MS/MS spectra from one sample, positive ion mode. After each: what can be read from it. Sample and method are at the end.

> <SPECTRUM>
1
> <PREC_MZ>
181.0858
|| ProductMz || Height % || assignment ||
|| 79.0549 || 14 || C6H7+ ||
|| 81.0705 || 5 || C6H9+ ||
|| 84.9603 || 11 ||  ||
|| 91.0547 || 6 || C7H7+ ||
|| 93.0703 || 11 || C7H9+ ||
|| 107.0859 || 9 || C8H11+ ||
|| 111.0445 || 6 || C6H7O2+ ||
|| 121.0650 || 6 || C8H9O+ ||
|| 121.1015 || 15 ||  ||
|| 125.0599 || 7 || C7H9O2+ ||
|| 135.0807 || 5 || C9H11O+ ||
|| 135.1170 || 6 ||  ||
|| 163.1115 || 5 ||  ||
|| 181.0858 || 100 || precursor ||
Interpretation: Likely formula C10H12O3 ([M+H]+, ion C10H13O3+). Estimated probability 0.85. Retention 0.7 min.
Possible structures for C10H12O3 [M+H]+ (probability): Anisyl acetate, COc1ccc(COC(C)=O)cc1 (0.40); Coniferyl alcohol, COc1cc(C=CCO)ccc1O (0.07); not listed (0.53)

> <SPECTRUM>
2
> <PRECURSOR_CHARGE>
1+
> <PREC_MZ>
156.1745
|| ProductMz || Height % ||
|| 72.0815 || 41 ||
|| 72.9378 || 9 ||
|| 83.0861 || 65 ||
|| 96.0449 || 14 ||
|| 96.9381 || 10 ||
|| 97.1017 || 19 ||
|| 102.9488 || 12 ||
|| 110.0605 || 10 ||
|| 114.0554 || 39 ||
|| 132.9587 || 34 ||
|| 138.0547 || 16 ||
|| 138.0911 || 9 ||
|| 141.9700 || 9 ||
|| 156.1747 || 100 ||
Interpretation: Composition C10H22N+; not identified further. Retention 0.8 min.

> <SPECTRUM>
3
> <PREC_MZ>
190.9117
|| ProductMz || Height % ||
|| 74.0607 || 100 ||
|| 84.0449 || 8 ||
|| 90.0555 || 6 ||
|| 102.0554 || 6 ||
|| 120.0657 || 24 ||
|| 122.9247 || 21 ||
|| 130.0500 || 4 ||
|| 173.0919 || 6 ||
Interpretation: Formula: undetermined. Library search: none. Retention 1.0 min.

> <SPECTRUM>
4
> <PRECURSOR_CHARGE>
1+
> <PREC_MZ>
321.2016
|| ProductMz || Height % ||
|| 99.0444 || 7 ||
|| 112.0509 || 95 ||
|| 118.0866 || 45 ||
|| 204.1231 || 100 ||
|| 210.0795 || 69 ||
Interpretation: Fragments with one fitting formula: 118.0866 C5H12NO2+, 112.0509 C4H6N3O+, 99.0444 C5H7O2+. Formula: undetermined. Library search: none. Retention 1.5 min.

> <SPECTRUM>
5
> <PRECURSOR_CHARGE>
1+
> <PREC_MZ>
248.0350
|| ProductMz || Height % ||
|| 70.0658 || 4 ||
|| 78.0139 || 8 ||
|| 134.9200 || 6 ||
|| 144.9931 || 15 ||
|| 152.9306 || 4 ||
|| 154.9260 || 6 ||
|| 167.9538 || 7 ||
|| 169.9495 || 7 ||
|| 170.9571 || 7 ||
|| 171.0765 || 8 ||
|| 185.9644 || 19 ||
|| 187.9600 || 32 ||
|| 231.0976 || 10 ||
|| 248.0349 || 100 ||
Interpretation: Formula: undetermined. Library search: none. Retention 1.7 min.

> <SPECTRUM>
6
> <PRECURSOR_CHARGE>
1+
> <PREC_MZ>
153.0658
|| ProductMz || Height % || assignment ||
|| 71.0498 || 20 || C4H7O+ ||
|| 79.0218 || 50 ||  ||
|| 82.0657 || 14 || C5H8N+ ||
|| 93.0374 || 13 ||  ||
|| 107.0608 || 32 || C6H7N2+ ||
|| 109.0764 || 11 || C6H9N2+ ||
|| 110.0604 || 37 || C6H8NO+ ||
|| 110.0796 || 37 ||  ||
|| 111.0558 || 36 || C5H7N2O+ ||
|| 135.0557 || 12 || C7H7N2O+ ||
|| 135.0916 || 50 ||  ||
|| 136.0394 || 20 || C7H6NO2+ ||
|| 148.0280 || 11 ||  ||
|| 153.0661 || 100 || precursor ||
Interpretation: Likely formula C7H8N2O2 ([M+H]+, ion C7H9N2O2+). Estimated probability 0.97. Retention 1.8 min.
Possible structures for C7H8N2O2 [M+H]+ (probability): N1-Methyl-2-pyridone-5-carboxamide, Cn1cc(C(N)=O)ccc1=O (0.10); 3,5-diaminobenzoic acid, Nc1cc(N)cc(C(=O)O)c1 (0.08); 4,5,7,8-tetrahydro-[1,3]oxazolo[5,4-c]azepin-6-one, O=C1CCc2ncoc2CN1 (0.04); not listed (0.78)

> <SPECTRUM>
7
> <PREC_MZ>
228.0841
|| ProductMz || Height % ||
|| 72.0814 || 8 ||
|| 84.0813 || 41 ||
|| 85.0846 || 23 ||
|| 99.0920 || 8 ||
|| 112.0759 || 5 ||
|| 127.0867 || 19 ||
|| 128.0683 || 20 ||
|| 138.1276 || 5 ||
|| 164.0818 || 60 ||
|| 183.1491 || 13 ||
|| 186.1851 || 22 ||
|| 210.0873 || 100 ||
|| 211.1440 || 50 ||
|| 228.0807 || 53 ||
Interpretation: Fragments with one fitting formula: 164.0818 C8H10N3O+, 112.0759 C6H10NO+, 84.0813 C5H10N+. Formula: undetermined. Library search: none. Retention 2.0 min.

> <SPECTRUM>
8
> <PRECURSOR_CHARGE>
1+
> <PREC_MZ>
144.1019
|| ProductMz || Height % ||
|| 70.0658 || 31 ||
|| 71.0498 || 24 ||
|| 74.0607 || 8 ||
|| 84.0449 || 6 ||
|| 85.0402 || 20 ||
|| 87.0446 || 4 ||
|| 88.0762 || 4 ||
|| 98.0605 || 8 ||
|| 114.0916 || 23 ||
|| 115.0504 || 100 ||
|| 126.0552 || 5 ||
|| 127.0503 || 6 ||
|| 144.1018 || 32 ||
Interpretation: Composition C7H14NO2+; not identified further. Retention 2.4 min.

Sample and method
Organism or sample type: Streptomyces scabies
MS platform: Q Exactive
Medium: OBA
Genotype: knockout
Extract: methanol
Data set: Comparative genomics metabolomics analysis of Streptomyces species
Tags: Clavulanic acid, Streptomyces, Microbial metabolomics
